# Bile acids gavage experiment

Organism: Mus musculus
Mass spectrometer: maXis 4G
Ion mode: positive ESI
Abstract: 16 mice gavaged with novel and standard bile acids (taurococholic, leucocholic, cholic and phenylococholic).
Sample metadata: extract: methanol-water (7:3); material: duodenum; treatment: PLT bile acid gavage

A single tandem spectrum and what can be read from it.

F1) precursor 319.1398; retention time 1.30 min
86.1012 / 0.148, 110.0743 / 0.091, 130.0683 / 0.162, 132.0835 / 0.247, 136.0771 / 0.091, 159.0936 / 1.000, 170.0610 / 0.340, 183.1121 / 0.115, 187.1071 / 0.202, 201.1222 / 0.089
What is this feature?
No annotation.
